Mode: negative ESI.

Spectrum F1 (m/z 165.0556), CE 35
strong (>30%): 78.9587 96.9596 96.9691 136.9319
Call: The ion is C9H9O3-. A better scan would help confirm this. Much of the strong signal is not assigned to this ion. The spectrum may be mixed. Eluted at 459 s.

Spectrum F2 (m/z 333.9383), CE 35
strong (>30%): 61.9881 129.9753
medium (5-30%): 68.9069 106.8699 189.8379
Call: Likely inorganic or metal-containing ion. Confidence 0.65. Eluted at 460 s.

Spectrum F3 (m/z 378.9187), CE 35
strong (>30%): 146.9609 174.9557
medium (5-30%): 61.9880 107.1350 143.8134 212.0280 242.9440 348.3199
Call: Likely inorganic or metal-containing ion. Confidence 0.80. Eluted at 460 s.

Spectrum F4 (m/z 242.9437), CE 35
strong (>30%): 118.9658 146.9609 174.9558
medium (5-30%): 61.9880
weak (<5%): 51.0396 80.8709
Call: Likely inorganic or metal-containing ion. A better scan would help confirm this. Confidence 0.78. Eluted at 461 s.

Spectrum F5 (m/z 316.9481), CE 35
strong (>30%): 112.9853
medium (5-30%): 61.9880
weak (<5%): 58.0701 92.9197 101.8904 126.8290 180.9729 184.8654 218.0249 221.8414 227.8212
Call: Likely inorganic or metal-containing ion. Confidence 0.80. Eluted at 461 s.

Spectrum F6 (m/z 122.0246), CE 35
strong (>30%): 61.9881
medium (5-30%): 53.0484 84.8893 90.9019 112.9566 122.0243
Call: Ion formula probably C6H4NO2-. A better scan would help confirm this. Much of the strong signal is not assigned to this ion. Eluted at 461 s.

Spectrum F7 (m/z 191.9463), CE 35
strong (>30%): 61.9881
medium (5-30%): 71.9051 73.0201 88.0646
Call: Likely inorganic or metal-containing ion. A better scan would help confirm this. Confidence 0.78. Eluted at 461 s.

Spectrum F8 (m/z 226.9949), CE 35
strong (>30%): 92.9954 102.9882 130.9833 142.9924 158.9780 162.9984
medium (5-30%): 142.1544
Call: The ion is C5H2F7O2-. Much of the strong signal is not assigned to this ion. The spectrum may be mixed. Eluted at 461 s.

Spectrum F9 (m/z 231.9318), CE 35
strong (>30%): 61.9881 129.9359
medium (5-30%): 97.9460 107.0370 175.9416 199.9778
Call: Likely inorganic or metal-containing ion. Confidence 0.80. Eluted at 461 s.

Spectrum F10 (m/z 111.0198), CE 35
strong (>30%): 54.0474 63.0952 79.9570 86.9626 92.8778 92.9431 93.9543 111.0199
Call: Likely inorganic or metal-containing ion. Confidence 0.65. Eluted at 461 s.

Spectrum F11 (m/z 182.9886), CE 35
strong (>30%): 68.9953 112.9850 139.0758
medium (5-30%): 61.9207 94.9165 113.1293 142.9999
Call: Tentatively 1,1,1,3,3,3-hexafluoropropane-2,2-diol, OC(O)(C(F)(F)F)C(F)(F)F (C3H2F6O2, [M-H]-). Confidence 0.51. Eluted at 461 s.
Peaks:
- 112.9850 = C2F3O2- (loss of CHF3)
- 68.9953 = CF3-
Ranked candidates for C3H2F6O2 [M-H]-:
- 1,1,1,3,3,3-hexafluoropropane-2,2-diol, OC(O)(C(F)(F)F)C(F)(F)F 51%
- 1,1,2,3,3,3-hexafluoropropane-1,2-diol, OC(F)(F)C(O)(F)C(F)(F)F 10%
- not listed 39%

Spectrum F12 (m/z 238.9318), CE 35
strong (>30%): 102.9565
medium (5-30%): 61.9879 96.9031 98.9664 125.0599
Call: Likely inorganic or metal-containing ion. Confidence 0.65. Eluted at 461 s.

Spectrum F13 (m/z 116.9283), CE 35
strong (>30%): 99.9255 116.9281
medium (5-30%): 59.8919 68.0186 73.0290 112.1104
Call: Likely inorganic or metal-containing ion. A better scan would help confirm this. Confidence 0.78. Eluted at 462 s.

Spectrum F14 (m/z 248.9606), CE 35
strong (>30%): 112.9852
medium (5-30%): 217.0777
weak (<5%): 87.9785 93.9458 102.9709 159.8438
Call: Likely inorganic or metal-containing ion. Confidence 0.65. Eluted at 462 s.

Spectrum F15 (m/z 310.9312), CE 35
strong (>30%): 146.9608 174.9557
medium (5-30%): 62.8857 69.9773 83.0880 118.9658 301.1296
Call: Likely inorganic or metal-containing ion. Confidence 0.80. Eluted at 463 s.

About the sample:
Species: Vibrio cholerae
Instrument: Thermo Fusion Orbitrap
Sample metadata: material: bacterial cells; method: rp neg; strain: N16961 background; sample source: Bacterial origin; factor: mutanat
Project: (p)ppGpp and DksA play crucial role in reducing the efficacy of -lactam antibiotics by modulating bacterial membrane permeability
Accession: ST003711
